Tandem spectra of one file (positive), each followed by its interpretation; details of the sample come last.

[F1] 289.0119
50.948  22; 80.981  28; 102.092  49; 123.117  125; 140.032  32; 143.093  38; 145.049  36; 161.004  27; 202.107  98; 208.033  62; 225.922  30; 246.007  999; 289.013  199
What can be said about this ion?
Precursor loses HNCO to 246.007. Tentative formulas, best first: C9H9N2O7S+ (score 0.29, explains 53%). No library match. Retention 521 s.

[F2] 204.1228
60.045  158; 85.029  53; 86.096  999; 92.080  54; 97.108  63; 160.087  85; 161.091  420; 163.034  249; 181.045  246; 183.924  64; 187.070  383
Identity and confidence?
Composition C9H18NO4+; not identified further. Retention 502 s.

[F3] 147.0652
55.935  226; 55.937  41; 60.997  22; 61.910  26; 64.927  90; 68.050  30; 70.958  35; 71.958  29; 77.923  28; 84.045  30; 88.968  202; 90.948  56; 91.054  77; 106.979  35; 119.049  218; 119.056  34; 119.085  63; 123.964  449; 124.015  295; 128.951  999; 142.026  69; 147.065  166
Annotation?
Tentative composition C6H11O4+. Some main peaks are unassigned, so the spectrum may be mixed. Retention 503 s.

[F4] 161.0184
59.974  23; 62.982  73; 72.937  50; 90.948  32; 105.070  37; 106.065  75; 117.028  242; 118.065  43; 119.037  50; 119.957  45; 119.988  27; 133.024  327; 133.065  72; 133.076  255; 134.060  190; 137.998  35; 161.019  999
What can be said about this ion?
Precursor loses CO to 133.024, CO2 to 117.028. Formula: undetermined. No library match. Retention 497 s.

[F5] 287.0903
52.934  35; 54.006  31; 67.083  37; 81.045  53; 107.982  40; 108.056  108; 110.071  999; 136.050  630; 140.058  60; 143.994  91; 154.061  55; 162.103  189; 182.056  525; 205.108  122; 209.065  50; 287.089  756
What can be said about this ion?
Small ions: 162.103 C9H12N3+, 154.061 C6H8N3O2+, 110.071 C5H8N3+, 108.056 C5H6N3+, 81.045 C4H5N2+. Commonly read as 110.071 (histidine immonium), though other structures fit. Tentative formulas, best first: C11H16ClN4O3+ (score 0.09, explains 77%). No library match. Retention 541 s.

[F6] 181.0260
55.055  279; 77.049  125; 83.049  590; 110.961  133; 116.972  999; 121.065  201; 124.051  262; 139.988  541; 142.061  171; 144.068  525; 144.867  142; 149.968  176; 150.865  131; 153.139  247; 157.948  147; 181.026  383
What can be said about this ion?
Precursor loses H3PO4 to 83.049. Small ions: 83.049 C5H7O+, 55.055 C4H7+. Formula: undetermined. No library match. Retention 548 s.

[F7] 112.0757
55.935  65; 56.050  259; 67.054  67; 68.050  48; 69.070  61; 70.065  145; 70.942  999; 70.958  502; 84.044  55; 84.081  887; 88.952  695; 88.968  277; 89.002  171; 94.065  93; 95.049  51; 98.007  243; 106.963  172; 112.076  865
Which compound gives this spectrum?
Precursor loses CO to 84.081, C2H2O to 70.065. Composition C6H10NO+; not identified further. Some main peaks are unassigned, so the spectrum may be mixed. Retention 491 s.

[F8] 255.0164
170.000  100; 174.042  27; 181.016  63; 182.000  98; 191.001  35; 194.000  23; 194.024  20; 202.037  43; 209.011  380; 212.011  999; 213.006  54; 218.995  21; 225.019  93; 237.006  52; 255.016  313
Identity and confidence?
Precursor loses HNCO to 212.011, CH2O2 to 209.011. Likely formula C10H7ClN2O4 ([M+H]+, ion C10H8ClN2O4+). Retention 495 s.

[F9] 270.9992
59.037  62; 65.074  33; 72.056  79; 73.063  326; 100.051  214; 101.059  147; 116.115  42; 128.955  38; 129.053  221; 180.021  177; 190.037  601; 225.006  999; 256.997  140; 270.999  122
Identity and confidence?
Formula: undetermined. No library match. Retention 540 s.

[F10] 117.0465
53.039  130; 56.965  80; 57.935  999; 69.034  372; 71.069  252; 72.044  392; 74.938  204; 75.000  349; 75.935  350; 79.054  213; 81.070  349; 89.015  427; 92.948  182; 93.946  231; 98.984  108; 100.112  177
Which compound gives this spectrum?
Precursor loses C2H4 to 89.015, HCl to 81.070, C3H6 to 75.000. Small ions: 81.070 C6H9+, 53.039 C4H5+. Formula: undetermined. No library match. Retention 539 s.

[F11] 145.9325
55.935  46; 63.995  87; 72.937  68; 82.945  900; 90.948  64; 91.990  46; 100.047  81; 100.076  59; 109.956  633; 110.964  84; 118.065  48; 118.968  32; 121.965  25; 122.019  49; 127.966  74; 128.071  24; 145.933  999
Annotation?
Precursor loses HCl to 109.956. Likely formula C2H2Cl3N ([M+H]+, ion C2H3Cl3N+). Retention 540 s.
Candidates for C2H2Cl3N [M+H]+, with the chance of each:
  49% 2,2-dichloroethanimidoyl chloride, N=C(Cl)C(Cl)Cl
  10% N-(dichloromethyl)methanimidoyl chloride, ClC=NC(Cl)Cl
  5% 2,2,2-trichloroethanimine, N=CC(Cl)(Cl)Cl
  36% something else

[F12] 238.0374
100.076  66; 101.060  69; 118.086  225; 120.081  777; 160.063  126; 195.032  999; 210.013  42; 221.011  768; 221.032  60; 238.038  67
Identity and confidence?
Precursor loses NH3 to 221.011, HNCO to 195.032. Likely formula C10H8ClN3O2 ([M+H]+, ion C10H9ClN3O2+). Retention 526 s.
Candidates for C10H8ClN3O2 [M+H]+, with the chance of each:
  11% NC(=O)Nc1c[nH]c2cc(Cl)ccc2c1=O (in silico)
  3% (8-chloro-4-oxo-1H-quinolin-3-yl)urea, NC(=O)Nc1c[nH]c2c(Cl)cccc2c1=O
  86% something else

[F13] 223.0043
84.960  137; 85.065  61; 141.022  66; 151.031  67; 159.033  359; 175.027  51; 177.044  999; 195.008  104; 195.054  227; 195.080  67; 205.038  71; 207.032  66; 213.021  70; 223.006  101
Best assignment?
Reads as metal adduct ion. Retention 517 s.

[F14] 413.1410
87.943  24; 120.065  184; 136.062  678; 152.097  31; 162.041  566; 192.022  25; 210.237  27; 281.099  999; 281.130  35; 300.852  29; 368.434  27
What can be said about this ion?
Precursor loses C5H8O4 to 281.099. [M+H]+ of C15H20N6O8, probably N6-Threonylcarbamoyladenosine, CC(O)C(NC(=O)Nc1ncnc2c1ncn2C1OC(CO)C(O)C1O)C(=O)O. Class: Purine nucleosides. Retention 490 s.
Candidates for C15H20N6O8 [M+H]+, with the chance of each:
  76% N6-Threonylcarbamoyladenosine, CC(O)C(NC(=O)Nc1ncnc2c1ncn2C1OC(CO)C(O)C1O)C(=O)O
  24% something else

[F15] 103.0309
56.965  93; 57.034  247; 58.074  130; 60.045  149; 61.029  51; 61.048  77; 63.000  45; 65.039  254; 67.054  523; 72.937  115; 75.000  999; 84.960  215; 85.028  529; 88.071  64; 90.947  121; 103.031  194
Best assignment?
Precursor loses C2H4 to 75.000, HCl to 67.054. Small ions: 67.054 C5H7+. Formula: undetermined. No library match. Retention 510 s.

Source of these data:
Organism: Homo sapiens
Preparation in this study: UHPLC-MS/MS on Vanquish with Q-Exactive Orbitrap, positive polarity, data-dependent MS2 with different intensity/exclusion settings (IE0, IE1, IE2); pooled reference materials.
This injection: material: serum (reference material SRM 971); method: LC-MS/MS positive, data-dependent MS2 setting IE1
Data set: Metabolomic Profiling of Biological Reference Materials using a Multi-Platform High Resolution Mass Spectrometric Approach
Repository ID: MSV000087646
